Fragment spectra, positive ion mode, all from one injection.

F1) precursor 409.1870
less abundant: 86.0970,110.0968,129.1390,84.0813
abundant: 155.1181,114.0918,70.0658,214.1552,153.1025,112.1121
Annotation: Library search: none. Formula candidates: C22H25N4O4+, score 0.54. If right, neutral C22H24N4O4, [M+H]+. If C22H25N4O4+: main product ions: 155.1181 C8H15N2O+, 153.1025 C8H13N2O+, 129.1390 C7H17N2+, 114.0918 C6H12NO+, 112.1121 C7H14N+, 110.0968 C7H12N+, 86.0970 C5H12N+, 84.0813 C5H10N+, 70.0658 C4H8N+. tR 6.1 min.

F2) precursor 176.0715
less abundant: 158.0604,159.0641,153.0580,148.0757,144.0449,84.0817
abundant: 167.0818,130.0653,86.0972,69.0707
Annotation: Ion C10H10NO2+, likely [M+H]+ of C10H9NO2; structure open. tR 6.1 min.

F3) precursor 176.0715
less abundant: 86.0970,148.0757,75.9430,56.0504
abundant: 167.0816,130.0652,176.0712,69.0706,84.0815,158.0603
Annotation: Ion C10H10NO2+, likely [M+H]+ of C10H9NO2; structure open. tR 6.1 min.

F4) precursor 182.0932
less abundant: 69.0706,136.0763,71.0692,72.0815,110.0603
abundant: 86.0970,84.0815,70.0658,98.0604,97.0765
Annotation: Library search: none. No confident formula. Low-mass fragments fit 136.0763 C8H10NO+, 110.0603 C6H8NO+, 98.0604 C5H8NO+, 97.0765 C5H9N2+, 86.0970 C5H12N+, 84.0815 C5H10N+, 72.0815 C4H10N+, 70.0658 C4H8N+, 69.0706 C5H9+. Often a marker: 136.0763 (tyrosine immonium), 86.0970 (leucine or isoleucine immonium), 84.0815 (lysine or pipecolate immonium); isomers are possible. tR 6.1 min.

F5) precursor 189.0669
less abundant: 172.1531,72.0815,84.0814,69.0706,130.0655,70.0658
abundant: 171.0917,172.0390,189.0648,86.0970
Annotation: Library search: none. No confident formula. Low-mass fragments fit 130.0655 C9H8N+, 69.0706 C5H9+. tR 6.1 min.

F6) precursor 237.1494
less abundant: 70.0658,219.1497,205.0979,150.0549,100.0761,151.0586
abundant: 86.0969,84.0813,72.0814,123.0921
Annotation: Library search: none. No confident formula. Low-mass fragments fit 100.0761 C5H10NO+, 86.0969 C5H12N+, 84.0813 C5H10N+, 72.0814 C4H10N+, 70.0658 C4H8N+. Often a marker: 86.0969 (leucine or isoleucine immonium), 84.0813 (lysine or pipecolate immonium), 70.0658 (proline immonium); isomers are possible. tR 6.1 min.

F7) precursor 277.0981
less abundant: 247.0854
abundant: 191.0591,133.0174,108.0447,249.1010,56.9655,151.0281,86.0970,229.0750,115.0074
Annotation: Reads as calcium adduct ion (CaC13H19NO3+). tR 6.1 min.

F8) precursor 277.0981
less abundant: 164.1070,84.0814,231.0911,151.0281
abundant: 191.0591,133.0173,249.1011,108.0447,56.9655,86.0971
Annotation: Reads as calcium adduct ion (CaC13H19NO3+). tR 6.1 min.

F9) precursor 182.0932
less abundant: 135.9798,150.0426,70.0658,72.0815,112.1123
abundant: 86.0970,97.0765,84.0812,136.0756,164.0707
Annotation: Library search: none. No confident formula. Low-mass fragments fit 97.0765 C5H9N2+, 86.0970 C5H12N+, 84.0812 C5H10N+, 72.0815 C4H10N+, 70.0658 C4H8N+. Often a marker: 86.0970 (leucine or isoleucine immonium), 84.0812 (lysine or pipecolate immonium), 70.0658 (proline immonium); isomers are possible. tR 6.1 min.

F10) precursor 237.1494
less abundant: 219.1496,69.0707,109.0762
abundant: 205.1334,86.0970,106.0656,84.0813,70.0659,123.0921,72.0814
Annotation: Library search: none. No confident formula. Low-mass fragments fit 86.0970 C5H12N+, 84.0813 C5H10N+, 72.0814 C4H10N+, 70.0659 C4H8N+, 69.0707 C5H9+. Often a marker: 86.0970 (leucine or isoleucine immonium), 84.0813 (lysine or pipecolate immonium), 70.0659 (proline immonium); isomers are possible. tR 6.1 min.

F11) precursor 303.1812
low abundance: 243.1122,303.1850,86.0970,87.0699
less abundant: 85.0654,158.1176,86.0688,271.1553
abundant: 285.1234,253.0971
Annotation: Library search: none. No confident formula. Precursor loses CH4O to 271.1553. Low-mass fragments fit 86.0970 C5H12N+, 85.0654 C5H9O+. tR 6.2 min.

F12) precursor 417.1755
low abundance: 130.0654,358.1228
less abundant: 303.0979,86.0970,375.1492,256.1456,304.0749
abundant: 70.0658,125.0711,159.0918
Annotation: Tentatively O=C(O)CC(NC(=O)C(Cc1c[nH]c2ccccc12)NC(=O)C1CCCN1)C(=O)O or a related isomer (C20H24N4O6, [M+H]+). tR 6.2 min.
Peak formulas, by exact mass: 70.0658: C4H8N+; 86.0970: C5H12N+; 125.0711: C6H9N2O+; 130.0654: C9H8N+; 159.0918: C10H11N2+; 256.1456: C15H18N3O+; 303.0979: C15H15N2O5+
Possible structures for C20H24N4O6 [M+H]+ (probability): O=C(O)CC(NC(=O)C(Cc1c[nH]c2ccccc12)NC(=O)C1CCCN1)C(=O)O (62%); none of these (38%)

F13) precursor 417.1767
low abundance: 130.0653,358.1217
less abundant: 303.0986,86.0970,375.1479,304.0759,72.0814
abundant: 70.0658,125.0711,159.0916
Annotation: Tentatively O=C(O)CC(NC(=O)C(Cc1c[nH]c2ccccc12)NC(=O)C1CCCN1)C(=O)O or a related isomer (C20H24N4O6, [M+H]+). tR 6.2 min.
Peak formulas, by exact mass: 70.0658: C4H8N+; 72.0814: C4H10N+; 86.0970: C5H12N+; 125.0711: C6H9N2O+; 130.0653: C9H8N+; 159.0916: C10H11N2+; 303.0986: C15H15N2O5+
Possible structures for C20H24N4O6 [M+H]+ (probability): O=C(O)CC(NC(=O)C(Cc1c[nH]c2ccccc12)NC(=O)C1CCCN1)C(=O)O (62%); none of these (38%)

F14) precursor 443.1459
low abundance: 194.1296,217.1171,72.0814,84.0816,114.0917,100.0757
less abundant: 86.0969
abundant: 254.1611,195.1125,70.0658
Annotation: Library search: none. No confident formula. Low-mass fragments fit 114.0917 C6H12NO+, 100.0757 C5H10NO+, 86.0969 C5H12N+, 84.0816 C5H10N+, 72.0814 C4H10N+, 70.0658 C4H8N+. Often a marker: 86.0969 (leucine or isoleucine immonium), 70.0658 (proline immonium); isomers are possible. tR 6.2 min.

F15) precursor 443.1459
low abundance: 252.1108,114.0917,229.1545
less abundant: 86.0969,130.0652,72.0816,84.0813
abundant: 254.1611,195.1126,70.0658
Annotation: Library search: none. No confident formula. Low-mass fragments fit 130.0652 C9H8N+, 114.0917 C6H12NO+, 86.0969 C5H12N+, 84.0813 C5H10N+, 72.0816 C4H10N+, 70.0658 C4H8N+. Often a marker: 86.0969 (leucine or isoleucine immonium), 70.0658 (proline immonium); isomers are possible. tR 6.2 min.

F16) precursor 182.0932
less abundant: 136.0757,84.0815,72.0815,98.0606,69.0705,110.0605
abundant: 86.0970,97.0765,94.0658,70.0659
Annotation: Tentative composition C8H12N3O2+. A better scan would help confirm this. tR 6.2 min.
Peak formulas, by exact mass: 69.0705: C5H9+; 70.0659: C4H8N+; 72.0815: C4H10N+; 84.0815: C5H10N+; 86.0970: C5H12N+; 94.0658: C6H8N+; 97.0765: C5H9N2+; 98.0606: C5H8NO+; 110.0605: C6H8NO+

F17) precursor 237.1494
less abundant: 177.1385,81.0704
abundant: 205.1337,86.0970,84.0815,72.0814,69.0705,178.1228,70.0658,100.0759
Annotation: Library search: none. No confident formula. Low-mass fragments fit 100.0759 C5H10NO+, 86.0970 C5H12N+, 84.0815 C5H10N+, 81.0704 C6H9+, 72.0814 C4H10N+, 70.0658 C4H8N+, 69.0705 C5H9+. Often a marker: 86.0970 (leucine or isoleucine immonium), 84.0815 (lysine or pipecolate immonium), 70.0658 (proline immonium); isomers are possible. tR 6.2 min.

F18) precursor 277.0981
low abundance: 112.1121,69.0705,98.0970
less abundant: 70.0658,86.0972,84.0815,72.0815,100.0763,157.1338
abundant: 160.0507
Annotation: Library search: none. No confident formula. Low-mass fragments fit 157.1338 C8H17N2O+, 112.1121 C7H14N+, 100.0763 C5H10NO+, 98.0970 C6H12N+, 86.0972 C5H12N+, 84.0815 C5H10N+, 72.0815 C4H10N+, 70.0658 C4H8N+, 69.0705 C5H9+. Often a marker: 86.0972 (leucine or isoleucine immonium), 84.0815 (lysine or pipecolate immonium), 70.0658 (proline immonium); isomers are possible. tR 6.2 min.

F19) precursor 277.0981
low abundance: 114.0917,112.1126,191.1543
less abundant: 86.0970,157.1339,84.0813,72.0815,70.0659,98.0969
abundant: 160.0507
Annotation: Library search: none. No confident formula. Low-mass fragments fit 157.1339 C8H17N2O+, 114.0917 C6H12NO+, 112.1126 C7H14N+, 98.0969 C6H12N+, 86.0970 C5H12N+, 84.0813 C5H10N+, 72.0815 C4H10N+, 70.0659 C4H8N+. Often a marker: 86.0970 (leucine or isoleucine immonium), 84.0813 (lysine or pipecolate immonium), 70.0659 (proline immonium); isomers are possible. tR 6.2 min.

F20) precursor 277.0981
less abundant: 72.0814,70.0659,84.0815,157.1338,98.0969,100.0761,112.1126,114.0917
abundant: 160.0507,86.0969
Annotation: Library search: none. No confident formula. Low-mass fragments fit 157.1338 C8H17N2O+, 114.0917 C6H12NO+, 112.1126 C7H14N+, 100.0761 C5H10NO+, 98.0969 C6H12N+, 86.0969 C5H12N+, 84.0815 C5H10N+, 72.0814 C4H10N+, 70.0659 C4H8N+. Often a marker: 86.0969 (leucine or isoleucine immonium), 84.0815 (lysine or pipecolate immonium), 70.0659 (proline immonium); isomers are possible. tR 6.2 min.

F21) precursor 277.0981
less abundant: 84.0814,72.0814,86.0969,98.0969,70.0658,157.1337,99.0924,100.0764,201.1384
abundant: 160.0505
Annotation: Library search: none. No confident formula. Low-mass fragments fit 157.1337 C8H17N2O+, 100.0764 C5H10NO+, 99.0924 C5H11N2+, 98.0969 C6H12N+, 86.0969 C5H12N+, 84.0814 C5H10N+, 72.0814 C4H10N+, 70.0658 C4H8N+. Often a marker: 86.0969 (leucine or isoleucine immonium), 84.0814 (lysine or pipecolate immonium), 70.0658 (proline immonium); isomers are possible. tR 6.2 min.

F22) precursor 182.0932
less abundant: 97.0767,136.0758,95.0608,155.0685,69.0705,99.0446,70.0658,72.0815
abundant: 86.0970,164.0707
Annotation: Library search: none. No confident formula. Low-mass fragments fit 136.0758 C8H10NO+, 99.0446 C5H7O2+, 97.0767 C5H9N2+, 95.0608 C5H7N2+, 86.0970 C5H12N+, 72.0815 C4H10N+, 70.0658 C4H8N+, 69.0705 C5H9+. Often a marker: 136.0758 (tyrosine immonium), 86.0970 (leucine or isoleucine immonium); isomers are possible. tR 6.2 min.

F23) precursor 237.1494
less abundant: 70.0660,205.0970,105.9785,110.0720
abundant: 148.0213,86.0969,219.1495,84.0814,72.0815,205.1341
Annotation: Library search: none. No confident formula. Low-mass fragments fit 86.0969 C5H12N+, 84.0814 C5H10N+, 72.0815 C4H10N+. Often a marker: 86.0969 (leucine or isoleucine immonium), 84.0814 (lysine or pipecolate immonium); isomers are possible. tR 6.2 min.

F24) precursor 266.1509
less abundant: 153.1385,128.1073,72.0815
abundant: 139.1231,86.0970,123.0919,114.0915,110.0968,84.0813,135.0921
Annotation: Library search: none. No confident formula. Low-mass fragments fit 153.1385 C9H17N2+, 139.1231 C8H15N2+, 135.0921 C8H11N2+, 128.1073 C7H14NO+, 123.0919 C7H11N2+, 114.0915 C6H12NO+, 110.0968 C7H12N+, 86.0970 C5H12N+, 84.0813 C5H10N+, 72.0815 C4H10N+. Often a marker: 86.0970 (leucine or isoleucine immonium), 84.0813 (lysine or pipecolate immonium); isomers are possible. tR 6.2 min.

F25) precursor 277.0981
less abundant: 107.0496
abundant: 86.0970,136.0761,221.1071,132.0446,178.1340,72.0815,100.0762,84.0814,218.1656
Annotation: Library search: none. Formula candidates: C17H13N2O2+, score 0.08. Low-mass fragments fit 136.0761 C8H10NO+, 107.0496 C7H7O+, 100.0762 C5H10NO+, 86.0970 C5H12N+, 84.0814 C5H10N+, 72.0815 C4H10N+. Often a marker: 136.0761 (tyrosine immonium), 86.0970 (leucine or isoleucine immonium), 84.0814 (lysine or pipecolate immonium); isomers are possible. tR 6.3 min.

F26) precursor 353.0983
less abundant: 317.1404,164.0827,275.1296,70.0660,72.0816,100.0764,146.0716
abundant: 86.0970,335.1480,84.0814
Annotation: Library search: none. No confident formula. Low-mass fragments fit 146.0716 C8H8N3+, 100.0764 C5H10NO+, 86.0970 C5H12N+, 84.0814 C5H10N+. Often a marker: 86.0970 (leucine or isoleucine immonium), 84.0814 (lysine or pipecolate immonium); isomers are possible. tR 6.3 min.

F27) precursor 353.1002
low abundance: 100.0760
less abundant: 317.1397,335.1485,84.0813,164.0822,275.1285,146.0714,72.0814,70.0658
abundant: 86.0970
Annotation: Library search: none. No confident formula. Low-mass fragments fit 146.0714 C8H8N3+, 100.0760 C5H10NO+, 86.0970 C5H12N+, 84.0813 C5H10N+, 72.0814 C4H10N+, 70.0658 C4H8N+. Often a marker: 86.0970 (leucine or isoleucine immonium), 84.0813 (lysine or pipecolate immonium); isomers are possible. tR 6.3 min.

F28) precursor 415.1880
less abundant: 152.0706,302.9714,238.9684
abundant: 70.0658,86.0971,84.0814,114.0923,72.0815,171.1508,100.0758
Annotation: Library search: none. No confident formula. Low-mass fragments fit 100.0758 C5H10NO+, 86.0971 C5H12N+, 84.0814 C5H10N+, 72.0815 C4H10N+, 70.0658 C4H8N+. Often a marker: 86.0971 (leucine or isoleucine immonium), 84.0814 (lysine or pipecolate immonium), 70.0658 (proline immonium); isomers are possible. tR 6.3 min.

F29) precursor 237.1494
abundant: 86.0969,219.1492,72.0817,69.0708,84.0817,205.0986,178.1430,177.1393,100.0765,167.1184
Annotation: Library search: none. No confident formula. Low-mass fragments fit 167.1184 C9H15N2O+, 100.0765 C5H10NO+, 86.0969 C5H12N+. Often a marker: 86.0969 (leucine or isoleucine immonium); isomers are possible. tR 6.3 min.

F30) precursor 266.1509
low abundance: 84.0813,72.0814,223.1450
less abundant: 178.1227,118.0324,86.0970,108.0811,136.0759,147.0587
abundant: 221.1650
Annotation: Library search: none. No confident formula. Low-mass fragments fit 136.0759 C8H10NO+, 108.0811 C7H10N+, 86.0970 C5H12N+, 84.0813 C5H10N+, 72.0814 C4H10N+. Often a marker: 86.0970 (leucine or isoleucine immonium); isomers are possible. tR 6.3 min.

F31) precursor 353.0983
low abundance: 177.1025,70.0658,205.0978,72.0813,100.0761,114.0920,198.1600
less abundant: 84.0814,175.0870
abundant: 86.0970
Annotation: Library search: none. Formula candidates: C15H17N2O8+, score 0.39. Low-mass fragments fit 114.0920 C6H12NO+, 100.0761 C5H10NO+, 86.0970 C5H12N+, 84.0814 C5H10N+, 72.0813 C4H10N+, 70.0658 C4H8N+. Often a marker: 86.0970 (leucine or isoleucine immonium); isomers are possible. tR 6.3 min.

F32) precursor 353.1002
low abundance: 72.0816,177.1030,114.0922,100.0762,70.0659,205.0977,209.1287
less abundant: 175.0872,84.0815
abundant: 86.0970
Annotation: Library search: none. No confident formula. Low-mass fragments fit 114.0922 C6H12NO+, 100.0762 C5H10NO+, 86.0970 C5H12N+, 84.0815 C5H10N+, 70.0659 C4H8N+. Often a marker: 86.0970 (leucine or isoleucine immonium); isomers are possible. tR 6.3 min.

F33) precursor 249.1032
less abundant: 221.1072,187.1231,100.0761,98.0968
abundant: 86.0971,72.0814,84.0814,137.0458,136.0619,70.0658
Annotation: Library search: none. No confident formula. Low-mass fragments fit 100.0761 C5H10NO+, 98.0968 C6H12N+, 86.0971 C5H12N+, 84.0814 C5H10N+, 72.0814 C4H10N+, 70.0658 C4H8N+. Often a marker: 86.0971 (leucine or isoleucine immonium), 84.0814 (lysine or pipecolate immonium), 70.0658 (proline immonium); isomers are possible. tR 6.4 min.

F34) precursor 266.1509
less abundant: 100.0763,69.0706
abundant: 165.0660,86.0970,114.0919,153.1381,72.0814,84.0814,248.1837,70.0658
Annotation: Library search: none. No confident formula. Low-mass fragments fit 114.0919 C6H12NO+, 100.0763 C5H10NO+, 86.0970 C5H12N+, 84.0814 C5H10N+, 72.0814 C4H10N+, 70.0658 C4H8N+, 69.0706 C5H9+. Often a marker: 86.0970 (leucine or isoleucine immonium), 84.0814 (lysine or pipecolate immonium), 70.0658 (proline immonium); isomers are possible. tR 6.4 min.

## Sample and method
Species: Caenorhabditis elegans
Mass spectrometer: Q Exactive HF
Preparation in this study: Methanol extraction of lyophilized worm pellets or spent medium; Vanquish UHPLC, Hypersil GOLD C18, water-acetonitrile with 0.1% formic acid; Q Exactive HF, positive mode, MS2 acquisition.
Sample metadata: material: spent medium (exo-metabolome); method: MS2 acquisition: prm; genotype: wild type (N2)
Data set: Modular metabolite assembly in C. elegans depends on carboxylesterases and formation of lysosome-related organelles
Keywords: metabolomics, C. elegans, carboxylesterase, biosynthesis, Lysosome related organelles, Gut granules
